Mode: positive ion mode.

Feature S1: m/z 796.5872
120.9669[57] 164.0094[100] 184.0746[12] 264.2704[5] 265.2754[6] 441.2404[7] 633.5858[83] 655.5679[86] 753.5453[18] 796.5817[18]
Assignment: Best ion formula, uncertain: C43H84NNaO8P+. Likely class: Glycerophospholipids. Retention time: 23.6 min.
Peaks: 796.5817 C43H84NNaO8P+ (precursor) | 753.5453 C41H79NaO8P+ | 655.5679 C41H76NaO4+ | 633.5858 C41H77O4+ | 441.2404 C21H39NaO6P+ | 264.2704 C18H34N+ | 164.0094 C2H8NNaO4P+

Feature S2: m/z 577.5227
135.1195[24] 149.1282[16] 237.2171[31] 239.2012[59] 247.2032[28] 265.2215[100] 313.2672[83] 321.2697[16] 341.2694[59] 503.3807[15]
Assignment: Best ion formula, uncertain: C37H69O4+. Some main peaks are unassigned, so the spectrum may be mixed. Retention time: 23.6 min.

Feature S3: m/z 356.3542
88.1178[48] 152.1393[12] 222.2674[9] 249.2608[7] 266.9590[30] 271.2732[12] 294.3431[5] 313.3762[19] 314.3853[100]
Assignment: Best ion formula, uncertain: C22H46NO2+. Some main peaks are unassigned, so the spectrum may be mixed. Retention time: 24.0 min.

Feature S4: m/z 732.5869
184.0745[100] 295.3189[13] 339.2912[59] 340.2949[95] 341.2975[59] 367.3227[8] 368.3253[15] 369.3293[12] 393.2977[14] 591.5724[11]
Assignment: Unassigned. Retention time: 23.3 min.

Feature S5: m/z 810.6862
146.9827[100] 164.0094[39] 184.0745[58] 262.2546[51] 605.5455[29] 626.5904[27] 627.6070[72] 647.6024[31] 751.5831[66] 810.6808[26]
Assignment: No confident match or formula. Retention time: 23.8 min.

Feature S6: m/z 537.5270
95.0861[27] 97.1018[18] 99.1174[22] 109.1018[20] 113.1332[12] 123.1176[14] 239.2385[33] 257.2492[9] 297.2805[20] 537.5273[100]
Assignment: Formula candidates: C35H69O3+ 0.89. Top candidate: [M+H]+ of C35H68O3. Under C35H69O3+: fragment formulas: 297.2805 C19H37O2+, 257.2492 C16H33O2+, 239.2385 C16H31O+, 123.1176 C9H15+, 113.1332 C8H17+, 109.1018 C8H13+, 99.1174 C7H15+, 97.1018 C7H13+, 95.0861 C7H11+. Retention time: 24.4 min.

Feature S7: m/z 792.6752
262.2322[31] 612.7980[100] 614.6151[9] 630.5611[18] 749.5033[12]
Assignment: Ion formula C48H90NO7+; adduct and structure open. This scan alone may not settle the call. Some main peaks are unassigned, so the spectrum may be mixed. Retention time: 23.9 min.

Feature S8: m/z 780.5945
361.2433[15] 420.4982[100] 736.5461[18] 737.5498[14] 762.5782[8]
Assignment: Best ion formula, uncertain: C45H83NO7P+. This scan alone may not settle the call. Some main peaks are unassigned, so the spectrum may be mixed. Retention time: 23.3 min.

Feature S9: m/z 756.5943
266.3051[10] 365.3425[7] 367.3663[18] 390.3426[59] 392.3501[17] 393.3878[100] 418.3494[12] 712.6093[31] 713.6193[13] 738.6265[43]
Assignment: Best ion formula, uncertain: C43H83NO7P+. This scan alone may not settle the call. Some main peaks are unassigned, so the spectrum may be mixed. Retention time: 23.3 min.

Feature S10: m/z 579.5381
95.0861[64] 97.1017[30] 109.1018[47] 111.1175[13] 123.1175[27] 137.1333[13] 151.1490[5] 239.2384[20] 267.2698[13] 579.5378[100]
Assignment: Best ion formula, uncertain: C37H71O4+. Retention time: 24.4 min.
Peaks: 579.5378 C37H71O4+ (precursor) | 267.2698 C18H35O+ | 239.2384 C16H31O+ | 151.1490 C11H19+ | 137.1333 C10H17+ | 123.1175 C9H15+ | 111.1175 C8H15+ | 109.1018 C8H13+ | 97.1017 C7H13+ | 95.0861 C7H11+

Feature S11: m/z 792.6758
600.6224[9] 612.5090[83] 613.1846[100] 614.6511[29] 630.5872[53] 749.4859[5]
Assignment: Ion formula C48H90NO7+; adduct and structure open. This scan alone may not settle the call. Some main peaks are unassigned, so the spectrum may be mixed. Retention time: 23.7 min.

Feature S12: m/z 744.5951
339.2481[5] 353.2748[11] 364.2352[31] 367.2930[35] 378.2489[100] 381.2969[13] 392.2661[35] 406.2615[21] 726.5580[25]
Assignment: Best ion formula, uncertain: C42H83NO7P+. This scan alone may not settle the call. Retention time: 23.7 min.

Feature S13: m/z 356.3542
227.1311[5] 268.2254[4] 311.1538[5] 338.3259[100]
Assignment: Best ion formula, uncertain: C22H46NO2+. Some main peaks are unassigned, so the spectrum may be mixed. Retention time: 24.2 min.

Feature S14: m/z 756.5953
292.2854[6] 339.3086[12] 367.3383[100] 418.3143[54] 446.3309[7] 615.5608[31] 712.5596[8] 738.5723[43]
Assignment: Best ion formula, uncertain: C43H83NO7P+. This scan alone may not settle the call. Retention time: 23.1 min.

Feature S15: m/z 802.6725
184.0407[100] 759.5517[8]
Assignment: Best ion formula, uncertain: C46H93NO7P+. This scan alone may not settle the call. Retention time: 24.2 min.

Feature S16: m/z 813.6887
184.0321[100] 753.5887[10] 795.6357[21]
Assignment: Ion C47H94N2O6P+, likely [M+H]+ of C47H93N2O6P; structure open. This scan alone may not settle the call. Retention time: 23.5 min.

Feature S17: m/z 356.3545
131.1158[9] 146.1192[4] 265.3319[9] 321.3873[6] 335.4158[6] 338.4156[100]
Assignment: Best ion formula, uncertain: C22H46NO2+. Some main peaks are unassigned, so the spectrum may be mixed. Retention time: 23.7 min.

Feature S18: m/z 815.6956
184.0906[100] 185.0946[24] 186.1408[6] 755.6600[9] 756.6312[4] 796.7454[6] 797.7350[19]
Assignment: A weak lead: SM 42:2;O2, C47H93N2O6P, [M+H]+. What was isolated is the M+2 isotope of that ion. Retention time: 23.4 min.

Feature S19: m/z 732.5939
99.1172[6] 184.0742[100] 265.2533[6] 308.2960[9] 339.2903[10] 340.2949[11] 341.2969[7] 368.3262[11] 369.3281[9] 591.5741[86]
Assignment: Best ion formula, uncertain: C41H83NO7P+. Retention time: 23.4 min.
Peaks: 591.5741 C39H75O3+ | 339.2903 C21H39O3+ | 308.2960 C20H38NO+ | 265.2533 C18H33O+ | 184.0742 C5H15NO4P+ | 99.1172 C7H15+

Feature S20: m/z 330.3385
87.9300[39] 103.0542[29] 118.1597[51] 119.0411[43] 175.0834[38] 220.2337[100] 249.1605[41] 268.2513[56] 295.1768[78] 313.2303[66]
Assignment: Best ion formula, uncertain: C20H44NO2+. Some main peaks are unassigned, so the spectrum may be mixed. Retention time: 24.2 min.

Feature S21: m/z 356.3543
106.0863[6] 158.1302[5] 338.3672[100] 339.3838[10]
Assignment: Best ion formula, uncertain: C22H46NO2+. Some main peaks are unassigned, so the spectrum may be mixed. Retention time: 23.3 min.

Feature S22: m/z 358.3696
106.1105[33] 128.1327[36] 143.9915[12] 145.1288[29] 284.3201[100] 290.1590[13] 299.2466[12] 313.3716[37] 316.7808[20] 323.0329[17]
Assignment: Best ion formula, uncertain: C22H48NO2+. Some main peaks are unassigned, so the spectrum may be mixed. Retention time: 24.3 min.

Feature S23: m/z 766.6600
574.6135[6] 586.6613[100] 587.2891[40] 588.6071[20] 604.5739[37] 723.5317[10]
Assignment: Ion formula C46H88NO7+; adduct and structure open. This scan alone may not settle the call. Retention time: 23.7 min.

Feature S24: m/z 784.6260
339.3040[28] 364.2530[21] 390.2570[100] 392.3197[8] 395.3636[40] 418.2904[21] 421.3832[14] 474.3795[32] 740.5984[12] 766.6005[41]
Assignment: Ion formula C45H87NO7P+; adduct and structure open. This scan alone may not settle the call. Retention time: 24.1 min.

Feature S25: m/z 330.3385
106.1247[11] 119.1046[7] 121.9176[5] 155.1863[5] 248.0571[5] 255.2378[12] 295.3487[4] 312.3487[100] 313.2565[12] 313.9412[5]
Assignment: Best ion formula, uncertain: C20H44NO2+. Some main peaks are unassigned, so the spectrum may be mixed. Retention time: 23.6 min.

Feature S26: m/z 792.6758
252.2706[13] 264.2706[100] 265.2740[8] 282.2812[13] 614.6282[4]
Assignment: Likely the lipid HexCer 42:2;O2 (C48H91NO8, [M+H-H2O]+). Retention time: 23.7 min.
Peaks: 614.6282 C42H80NO+ | 282.2812 C18H36NO+ | 264.2706 C18H34N+ | 252.2706 C17H34N+

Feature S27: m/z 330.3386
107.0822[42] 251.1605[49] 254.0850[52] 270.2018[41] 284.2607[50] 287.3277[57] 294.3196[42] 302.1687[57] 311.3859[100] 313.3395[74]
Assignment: Best ion formula, uncertain: C20H44NO2+. Some main peaks are unassigned, so the spectrum may be mixed. Retention time: 23.8 min.

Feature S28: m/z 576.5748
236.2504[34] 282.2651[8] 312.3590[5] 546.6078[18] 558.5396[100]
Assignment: Best ion formula, uncertain: C38H74NO2+. Retention time: 23.8 min.
Peaks: 558.5396 C38H70O2+•

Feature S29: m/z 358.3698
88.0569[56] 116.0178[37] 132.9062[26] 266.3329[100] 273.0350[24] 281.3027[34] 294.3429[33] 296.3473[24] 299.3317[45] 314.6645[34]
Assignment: Ion formula C22H48NO2+; adduct and structure open. Retention time: 23.9 min.

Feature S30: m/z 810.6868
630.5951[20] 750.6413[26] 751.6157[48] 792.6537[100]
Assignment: Best ion formula, uncertain: C48H92NO8+. This scan alone may not settle the call. Retention time: 23.6 min.
Peaks: 792.6537 C48H88O8+• | 750.6413 C46H86O7+•

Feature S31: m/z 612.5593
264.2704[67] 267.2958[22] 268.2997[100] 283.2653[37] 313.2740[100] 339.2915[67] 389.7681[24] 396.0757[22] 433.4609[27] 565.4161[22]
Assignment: Ion formula C37H74NO5+; adduct and structure open. Retention time: 23.4 min.

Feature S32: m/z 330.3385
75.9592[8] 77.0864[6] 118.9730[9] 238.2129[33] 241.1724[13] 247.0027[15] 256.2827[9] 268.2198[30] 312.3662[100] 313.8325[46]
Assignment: Best ion formula, uncertain: C20H44NO2+. Some main peaks are unassigned, so the spectrum may be mixed. Retention time: 23.2 min.

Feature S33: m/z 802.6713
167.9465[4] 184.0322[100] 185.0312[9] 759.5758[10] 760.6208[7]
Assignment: Ion C46H93NO7P+, likely [M+H]+ of C46H92NO7P; structure open. This scan alone may not settle the call. Retention time: 24.1 min.

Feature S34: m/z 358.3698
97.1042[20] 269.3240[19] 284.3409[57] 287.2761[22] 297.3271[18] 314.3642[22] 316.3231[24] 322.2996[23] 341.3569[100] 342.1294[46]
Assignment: Ion formula C22H48NO2+; adduct and structure open. Some main peaks are unassigned, so the spectrum may be mixed. Retention time: 24.2 min.

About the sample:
Source: Homo sapiens
Mass spectrometer: LTQ Orbitrap Velos
This injection: material: cells; treatment: viral protein orf7b plasmid; strain: HEK293T; time: 48 h
Dataset: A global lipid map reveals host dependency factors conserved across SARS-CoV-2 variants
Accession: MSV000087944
